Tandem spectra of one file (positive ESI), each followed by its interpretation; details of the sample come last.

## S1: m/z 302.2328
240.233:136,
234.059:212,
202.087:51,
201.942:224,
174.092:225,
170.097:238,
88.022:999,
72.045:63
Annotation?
Fragments with one fitting formula: 72.045 C3H6NO+. It comes off at 17.6 min.

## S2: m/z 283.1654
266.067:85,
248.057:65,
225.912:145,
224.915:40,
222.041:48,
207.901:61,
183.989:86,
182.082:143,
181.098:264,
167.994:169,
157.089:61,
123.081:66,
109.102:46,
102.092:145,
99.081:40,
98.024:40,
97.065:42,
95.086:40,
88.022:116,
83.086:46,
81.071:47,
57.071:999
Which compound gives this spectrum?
Fragments with one fitting formula: 123.081 C8H11O+, 102.092 C5H12NO+, 57.071 C4H9+. Tentative formulas, best first: C14H23N2O4+ 0.18. It comes off at 17.6 min.

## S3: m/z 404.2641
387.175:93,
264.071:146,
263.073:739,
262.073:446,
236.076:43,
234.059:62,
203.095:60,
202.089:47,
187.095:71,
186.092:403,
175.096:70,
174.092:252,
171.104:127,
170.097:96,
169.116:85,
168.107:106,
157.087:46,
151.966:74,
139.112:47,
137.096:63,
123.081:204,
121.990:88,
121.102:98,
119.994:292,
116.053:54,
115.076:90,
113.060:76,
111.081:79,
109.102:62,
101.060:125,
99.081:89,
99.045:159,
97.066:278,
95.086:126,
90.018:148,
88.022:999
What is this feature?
Fragments with one fitting formula: 123.081 C8H11O+, 121.102 C9H13+, 115.076 C6H11O2+, 113.060 C6H9O2+, 111.081 C7H11O+, 109.102 C8H13+, 101.060 C5H9O2+, 99.081 C6H11O+, 99.045 C5H7O2+, 97.066 C6H9O+, 95.086 C7H11+. It comes off at 17.6 min.

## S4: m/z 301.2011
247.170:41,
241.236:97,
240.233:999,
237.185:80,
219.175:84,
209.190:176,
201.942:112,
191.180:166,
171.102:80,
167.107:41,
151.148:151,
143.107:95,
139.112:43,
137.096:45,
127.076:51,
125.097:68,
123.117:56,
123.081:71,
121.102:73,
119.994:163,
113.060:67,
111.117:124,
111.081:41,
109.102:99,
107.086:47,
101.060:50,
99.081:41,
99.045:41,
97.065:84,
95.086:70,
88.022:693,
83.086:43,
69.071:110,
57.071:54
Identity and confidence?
Tentative composition C16H29O5+. This spectrum alone may not be enough to confirm it. Much of the strong signal is not assigned to this ion. It comes off at 17.6 min.

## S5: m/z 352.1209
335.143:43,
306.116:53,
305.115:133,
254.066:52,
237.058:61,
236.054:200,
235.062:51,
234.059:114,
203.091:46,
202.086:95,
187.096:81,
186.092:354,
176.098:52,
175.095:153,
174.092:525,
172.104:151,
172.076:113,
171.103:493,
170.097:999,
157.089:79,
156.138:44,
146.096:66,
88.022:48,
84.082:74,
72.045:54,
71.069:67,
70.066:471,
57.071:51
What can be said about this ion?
Fragments with one fitting formula: 84.082 C5H10N+, 72.045 C3H6NO+, 70.066 C4H8N+, 57.071 C4H9+. It comes off at 17.6 min.

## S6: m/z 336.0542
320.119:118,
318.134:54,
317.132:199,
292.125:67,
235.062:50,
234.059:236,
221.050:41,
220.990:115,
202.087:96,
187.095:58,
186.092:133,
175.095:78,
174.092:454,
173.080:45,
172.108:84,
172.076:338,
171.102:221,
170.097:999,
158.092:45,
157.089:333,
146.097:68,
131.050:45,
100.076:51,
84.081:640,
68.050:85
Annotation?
Tentative formulas, best first: C15H14NO6S+ 0.88. If right, neutral C15H13NO6S, [M+H]+. If C15H14NO6S+: peaks explained: 234.059 C12H12NO2S+, 202.087 C12H12NO2+, 186.092 C12H12NO+, 172.076 C11H10NO+, 131.050 C9H7O+, 68.050 C4H6N+. It comes off at 17.6 min.

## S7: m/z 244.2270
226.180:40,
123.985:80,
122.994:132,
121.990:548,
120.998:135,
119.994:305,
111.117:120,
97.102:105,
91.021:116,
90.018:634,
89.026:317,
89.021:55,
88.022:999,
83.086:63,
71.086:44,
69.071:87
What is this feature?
Fragments with one fitting formula: 111.117 C8H15+, 97.102 C7H13+, 83.086 C6H11+, 69.071 C5H9+. It comes off at 17.6 min.

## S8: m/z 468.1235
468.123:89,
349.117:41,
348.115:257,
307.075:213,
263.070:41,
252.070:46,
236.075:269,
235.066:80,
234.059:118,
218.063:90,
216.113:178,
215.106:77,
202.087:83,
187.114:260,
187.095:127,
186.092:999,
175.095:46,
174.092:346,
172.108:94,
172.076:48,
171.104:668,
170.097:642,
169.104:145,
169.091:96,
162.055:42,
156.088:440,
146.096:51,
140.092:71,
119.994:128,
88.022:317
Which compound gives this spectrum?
Fragments with one fitting formula: 146.096 C10H12N+. It comes off at 17.6 min.

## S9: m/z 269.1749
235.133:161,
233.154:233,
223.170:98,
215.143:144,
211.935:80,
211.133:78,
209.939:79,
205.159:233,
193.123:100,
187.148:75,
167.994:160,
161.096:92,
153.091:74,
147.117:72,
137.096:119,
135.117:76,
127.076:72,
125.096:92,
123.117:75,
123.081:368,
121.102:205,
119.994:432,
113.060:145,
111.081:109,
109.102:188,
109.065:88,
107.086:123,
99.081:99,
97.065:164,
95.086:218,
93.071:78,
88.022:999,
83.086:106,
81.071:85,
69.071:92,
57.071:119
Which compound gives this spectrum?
C15H25O4+; most likely C15H24O4 as [M+H]+. No structure assigned. It comes off at 17.6 min.
Fragment ions: m/z 57.071 C4H9+; m/z 69.071 C5H9+; m/z 81.071 C6H9+; m/z 83.086 C6H11+; m/z 93.071 C7H9+; m/z 95.086 C7H11+; m/z 97.065 C6H9O+; m/z 99.081 C6H11O+; m/z 107.086 C8H11+; m/z 109.065 C7H9O+; m/z 109.102 C8H13+; m/z 111.081 C7H11O+; m/z 113.060 C6H9O2+; m/z 121.102 C9H13+; m/z 123.081 C8H11O+; m/z 123.117 C9H15+; m/z 125.096 C8H13O+; m/z 127.076 C7H11O2+; m/z 135.117 C10H15+; m/z 137.096 C9H13O+; m/z 147.117 C11H15+; m/z 153.091 C9H13O2+; m/z 187.148 C14H19+ (CH6O4 lost); m/z 193.123 C12H17O2+ (C3H8O2 lost); m/z 205.159 C14H21O+ (CH2O2 + H2O lost); m/z 211.133 C12H19O3+ (C3H6O lost); m/z 215.143 C15H19O+ (3 H2O lost); m/z 223.170 C14H23O2+ (CH2O2 lost); m/z 233.154 C15H21O2+ (2 H2O lost); m/z 235.133 C14H19O3+ (CH6O lost)

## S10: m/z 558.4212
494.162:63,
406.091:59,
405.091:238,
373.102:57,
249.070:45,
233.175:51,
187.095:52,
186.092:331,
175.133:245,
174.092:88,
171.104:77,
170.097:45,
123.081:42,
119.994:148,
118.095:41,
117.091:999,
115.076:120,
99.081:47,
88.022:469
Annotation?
Tentative composition C27H60NO10+. This spectrum alone may not be enough to confirm it. It comes off at 17.6 min.
Fragment ions: m/z 99.081 C6H11O+; m/z 115.076 C6H11O2+; m/z 117.091 C6H13O2+; m/z 123.081 C8H11O+; m/z 175.133 C9H19O3+; m/z 186.092 C12H12NO+; m/z 233.175 C12H25O4+

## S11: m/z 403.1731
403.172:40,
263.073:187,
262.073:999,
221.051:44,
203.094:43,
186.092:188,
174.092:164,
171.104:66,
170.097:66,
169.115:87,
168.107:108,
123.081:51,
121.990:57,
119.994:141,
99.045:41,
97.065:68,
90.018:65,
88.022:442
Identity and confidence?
Fragments with one fitting formula: 123.081 C8H11O+, 97.065 C6H9O+. It comes off at 17.6 min.

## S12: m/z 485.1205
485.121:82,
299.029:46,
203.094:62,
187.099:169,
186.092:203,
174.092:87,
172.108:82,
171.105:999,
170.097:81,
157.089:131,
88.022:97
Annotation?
Tentative composition C24H25N2O5S2+. It comes off at 17.6 min.
Fragment ions: m/z 88.022 C3H6NS+; m/z 157.089 C11H11N+•; m/z 186.092 C12H12NO+; m/z 187.099 C12H13NO+•; m/z 485.121 precursor

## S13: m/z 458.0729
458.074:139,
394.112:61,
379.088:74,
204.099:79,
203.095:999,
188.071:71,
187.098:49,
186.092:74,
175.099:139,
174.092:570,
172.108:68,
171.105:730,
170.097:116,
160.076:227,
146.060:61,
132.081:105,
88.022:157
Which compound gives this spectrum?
Fragments with one fitting formula: 132.081 C9H10N+. It comes off at 17.6 min.

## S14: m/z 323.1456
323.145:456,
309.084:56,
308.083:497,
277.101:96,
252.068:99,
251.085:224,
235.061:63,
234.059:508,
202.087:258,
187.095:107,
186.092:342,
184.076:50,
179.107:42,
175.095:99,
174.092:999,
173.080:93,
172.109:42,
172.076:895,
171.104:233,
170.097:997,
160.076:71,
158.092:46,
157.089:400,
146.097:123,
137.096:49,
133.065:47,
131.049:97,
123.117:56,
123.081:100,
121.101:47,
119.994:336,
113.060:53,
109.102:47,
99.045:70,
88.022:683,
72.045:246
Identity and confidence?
Fragments with one fitting formula: 123.117 C9H15+, 123.081 C8H11O+, 113.060 C6H9O2+, 99.045 C5H7O2+, 72.045 C3H6NO+. Tentative formulas, best first: C12H23N2O8+ 0.14. It comes off at 17.6 min.

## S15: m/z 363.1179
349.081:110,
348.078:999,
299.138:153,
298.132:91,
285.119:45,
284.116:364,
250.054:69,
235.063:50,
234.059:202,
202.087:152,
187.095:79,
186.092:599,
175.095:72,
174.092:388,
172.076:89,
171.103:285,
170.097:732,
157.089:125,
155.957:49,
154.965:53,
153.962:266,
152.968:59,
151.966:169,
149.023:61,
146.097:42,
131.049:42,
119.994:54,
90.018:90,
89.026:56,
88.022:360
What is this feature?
Unassigned. It comes off at 17.6 min.

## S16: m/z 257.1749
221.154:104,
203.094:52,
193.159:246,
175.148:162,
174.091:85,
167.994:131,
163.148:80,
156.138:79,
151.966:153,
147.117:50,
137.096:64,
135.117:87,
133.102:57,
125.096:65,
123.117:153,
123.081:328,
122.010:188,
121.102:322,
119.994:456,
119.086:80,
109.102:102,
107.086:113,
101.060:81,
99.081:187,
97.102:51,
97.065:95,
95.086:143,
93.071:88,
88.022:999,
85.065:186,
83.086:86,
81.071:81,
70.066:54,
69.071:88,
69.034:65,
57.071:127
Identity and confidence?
Tentative composition C14H25O4+. It comes off at 17.6 min.
Fragment ions: m/z 57.071 C4H9+; m/z 69.034 C4H5O+; m/z 69.071 C5H9+; m/z 81.071 C6H9+; m/z 83.086 C6H11+; m/z 85.065 C5H9O+; m/z 93.071 C7H9+; m/z 95.086 C7H11+; m/z 97.065 C6H9O+; m/z 97.102 C7H13+; m/z 99.081 C6H11O+; m/z 101.060 C5H9O2+; m/z 107.086 C8H11+; m/z 109.102 C8H13+; m/z 119.086 C9H11+; m/z 121.102 C9H13+; m/z 123.081 C8H11O+; m/z 123.117 C9H15+; m/z 125.096 C8H13O+; m/z 133.102 C10H13+; m/z 135.117 C10H15+; m/z 137.096 C9H13O+; m/z 147.117 C11H15+; m/z 163.148 C12H19+ (C2H6O4 lost); m/z 175.148 C13H19+ (CH6O4 lost); m/z 193.159 C13H21O+ (CH2O2 + H2O lost); m/z 221.154 C14H21O2+ (2 H2O lost)

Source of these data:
Source given for the study: environmental samples
Material: fracking fluid
Method: amino acid targeted analysis
Title: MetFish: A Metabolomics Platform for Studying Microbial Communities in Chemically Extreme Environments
